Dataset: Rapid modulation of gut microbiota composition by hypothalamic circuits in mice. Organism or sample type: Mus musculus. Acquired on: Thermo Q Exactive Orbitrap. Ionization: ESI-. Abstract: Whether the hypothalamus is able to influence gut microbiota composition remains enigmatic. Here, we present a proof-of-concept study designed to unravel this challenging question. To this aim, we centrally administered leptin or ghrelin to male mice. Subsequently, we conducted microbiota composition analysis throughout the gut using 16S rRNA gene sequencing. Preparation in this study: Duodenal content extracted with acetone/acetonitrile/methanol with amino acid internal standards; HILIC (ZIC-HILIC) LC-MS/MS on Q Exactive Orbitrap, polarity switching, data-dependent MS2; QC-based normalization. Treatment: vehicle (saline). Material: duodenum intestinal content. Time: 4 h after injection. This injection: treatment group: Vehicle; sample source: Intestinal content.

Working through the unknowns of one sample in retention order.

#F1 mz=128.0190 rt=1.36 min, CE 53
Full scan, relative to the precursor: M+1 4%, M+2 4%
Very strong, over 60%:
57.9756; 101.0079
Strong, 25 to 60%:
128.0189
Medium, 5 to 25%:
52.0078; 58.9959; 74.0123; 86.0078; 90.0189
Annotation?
Precursor loses HCN to 101.0079, C2H2O to 86.0078. Formula: undetermined. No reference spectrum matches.

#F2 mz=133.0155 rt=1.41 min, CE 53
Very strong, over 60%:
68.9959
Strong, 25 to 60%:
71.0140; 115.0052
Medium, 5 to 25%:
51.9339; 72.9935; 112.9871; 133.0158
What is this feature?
Precursor loses H2O to 115.0052. By mass alone: 72.9935 C2HO3-, 71.0140 C3H3O2-. Formula: undetermined. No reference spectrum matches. The spectrum may be mixed.

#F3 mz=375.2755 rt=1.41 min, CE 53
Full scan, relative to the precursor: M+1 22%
Very strong, over 60%:
75.0091 [C2H3O3-]
Strong, 25 to 60%:
72.9934 [C2HO3-]; 375.2776 [C20H39O6- (precursor)]
Medium, 5 to 25%:
75.0132; 294.1740; 301.1405
Identity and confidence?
Tentative composition C20H39O6-. Estimated probability 0.59.

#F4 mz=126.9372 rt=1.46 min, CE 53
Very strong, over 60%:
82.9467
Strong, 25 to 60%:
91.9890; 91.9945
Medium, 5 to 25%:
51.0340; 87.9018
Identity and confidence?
Likely inorganic or metal-containing ion. This scan alone may not settle the call. Estimated probability 0.78.

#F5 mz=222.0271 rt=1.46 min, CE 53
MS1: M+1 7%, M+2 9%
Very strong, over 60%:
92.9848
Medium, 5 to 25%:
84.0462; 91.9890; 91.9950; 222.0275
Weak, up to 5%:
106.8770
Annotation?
Likely inorganic or metal-containing ion. This scan alone may not settle the call. Estimated probability 0.78.

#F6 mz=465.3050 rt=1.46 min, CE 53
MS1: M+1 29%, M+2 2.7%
Very strong, over 60%:
96.9612 [HO4S-]
Medium, 5 to 25%:
79.9578; 465.3051 [C27H45O4S- (precursor)]
What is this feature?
Likely cholesterol sulfate, CC(C)CCCC(C)C1CCC2C3CC=C4CC(OS(=O)(=O)O)CCC4(C)C3CCC12C or a close isomer (C27H46O4S, [M-H]-). Class: Steroids and steroid derivatives. This scan alone may not settle the call. Estimated probability 0.79.
Candidates for C27H46O4S [M-H]-, with the chance of each: cholesterol sulfate, CC(C)CCCC(C)C1CCC2C3CC=C4CC(OS(=O)(=O)O)CCC4(C)C3CCC12C 0.42; not listed 0.58

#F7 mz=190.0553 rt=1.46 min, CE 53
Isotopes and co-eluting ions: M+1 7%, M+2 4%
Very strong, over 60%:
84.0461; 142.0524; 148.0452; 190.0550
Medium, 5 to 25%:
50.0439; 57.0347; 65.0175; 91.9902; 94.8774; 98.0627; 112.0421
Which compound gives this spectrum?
Precursor loses C2H2O to 148.0452, CH4S to 142.0524. By mass alone: 57.0347 C3H5O-. Formula: undetermined. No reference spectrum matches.

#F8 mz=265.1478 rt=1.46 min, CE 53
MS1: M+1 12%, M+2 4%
Very strong, over 60%:
96.9611 [HO4S- (C12H24 lost)]
Strong, 25 to 60%:
79.9578
Medium, 5 to 25%:
95.9532; 265.1481 [C12H25O4S- (precursor)]
Which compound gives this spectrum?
Tentative composition C12H25O4S-. Class: Organic sulfuric acids and derivatives. This scan alone may not settle the call. Estimated probability 0.69.
Candidates for C12H26O4S [M-H]-, with the chance of each: Dodecyl sulfate, CCCCCCCCCCCCOS(=O)(=O)O 0.19; not listed 0.81

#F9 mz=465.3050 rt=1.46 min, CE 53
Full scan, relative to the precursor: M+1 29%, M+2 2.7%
Very strong, over 60%:
96.9612 [HO4S-]
Medium, 5 to 25%:
79.9578
What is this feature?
Likely cholesterol sulfate, CC(C)CCCC(C)C1CCC2C3CC=C4CC(OS(=O)(=O)O)CCC4(C)C3CCC12C or a close isomer (C27H46O4S, [M-H]-). Class: Steroids and steroid derivatives. This scan alone may not settle the call. Estimated probability 0.79.
Candidates for C27H46O4S [M-H]-, with the chance of each: cholesterol sulfate, CC(C)CCCC(C)C1CCC2C3CC=C4CC(OS(=O)(=O)O)CCC4(C)C3CCC12C 0.46; not listed 0.54

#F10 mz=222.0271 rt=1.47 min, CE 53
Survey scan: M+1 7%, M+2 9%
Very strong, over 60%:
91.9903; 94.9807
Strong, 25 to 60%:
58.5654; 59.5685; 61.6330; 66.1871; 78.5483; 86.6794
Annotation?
Composition C7H12NO3S2-; not identified further. This scan alone may not settle the call. Much of the strong signal is not assigned to this ion.

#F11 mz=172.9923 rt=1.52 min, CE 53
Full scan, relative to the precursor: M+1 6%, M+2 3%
Very strong, over 60%:
93.0355 [C6H5O- (SO3 lost)]
Medium, 5 to 25%:
79.9577; 172.9925 [C6H5O4S- (precursor)]
Best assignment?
C6H5O4S-; most likely C6H6O4S as [M-H]-. No structure assigned. Estimated probability 0.87.
Candidates for C6H6O4S [M-H]-, with the chance of each: O-phenolsulfonic acid, O=S(=O)(O)c1ccccc1O 0.20; Phenylsulfate, O=S(=O)(O)Oc1ccccc1 0.18; Phenolsulfonic acid, O=S(=O)(O)c1ccc(O)cc1 0.09; m-Phenolsulfonic acid, O=S(=O)(O)c1cccc(O)c1 0.09; 4-oxocyclohexa-1,5-diene-1-sulfonic acid, O=C1C=CC(S(=O)(=O)O)=CC1 0.08; not listed 0.36

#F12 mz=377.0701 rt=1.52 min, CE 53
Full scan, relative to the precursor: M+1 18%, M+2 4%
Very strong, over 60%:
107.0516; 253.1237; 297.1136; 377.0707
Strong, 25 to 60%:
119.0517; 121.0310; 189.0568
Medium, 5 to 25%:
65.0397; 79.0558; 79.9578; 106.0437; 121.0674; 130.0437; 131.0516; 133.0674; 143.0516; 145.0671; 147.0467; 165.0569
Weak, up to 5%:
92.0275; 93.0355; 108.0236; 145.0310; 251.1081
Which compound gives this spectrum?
C18H17O7S-; most likely C18H18O7S as [M-H]-. No structure assigned.

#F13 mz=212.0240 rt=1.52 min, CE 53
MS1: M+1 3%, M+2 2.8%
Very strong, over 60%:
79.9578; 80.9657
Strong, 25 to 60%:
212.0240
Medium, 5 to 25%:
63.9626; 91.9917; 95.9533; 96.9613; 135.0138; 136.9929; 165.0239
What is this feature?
Likely inorganic or metal-containing ion. Estimated probability 0.80.

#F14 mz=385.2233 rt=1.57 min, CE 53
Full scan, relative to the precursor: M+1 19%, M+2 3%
Very strong, over 60%:
75.0091 [C2H3O3-]; 385.2238 [C20H33O7- (precursor)]
Strong, 25 to 60%:
85.0301 [C4H5O2-]
Medium, 5 to 25%:
55.0189 [C3H3O-]; 57.0345 [C3H5O-]; 59.0138 [C2H3O2-]; 68.9983 [C3HO2-]; 71.0140 [C3H3O2-]; 72.9933 [C2HO3-]; 83.0145 [C4H3O2-]; 95.0149 [C5H3O2-]; 113.0260
Weak, up to 5%:
53.0032 [C3HO-]; 67.0190 [C4H3O-]; 87.0095 [C3H3O3-]; 91.9928; 99.0099
Identity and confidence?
Tentative composition C20H33O7-. Estimated probability 0.67.

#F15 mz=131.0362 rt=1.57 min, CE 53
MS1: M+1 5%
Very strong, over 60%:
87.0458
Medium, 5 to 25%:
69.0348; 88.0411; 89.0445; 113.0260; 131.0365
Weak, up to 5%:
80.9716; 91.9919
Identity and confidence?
Precursor loses CO2 to 87.0458. By mass alone: 69.0348 C4H5O-. Formula: undetermined. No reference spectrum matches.

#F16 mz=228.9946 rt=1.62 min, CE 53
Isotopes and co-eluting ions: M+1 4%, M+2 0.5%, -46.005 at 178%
Very strong, over 60%:
68.9958 [CF3- (C3H3F3O4 lost)]
Strong, 25 to 60%:
112.9871
Medium, 5 to 25%:
182.9897 [C3HF6O2- (CH2O2 lost)]
Best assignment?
Tentative composition C4H3F6O4-. Estimated probability 0.84.
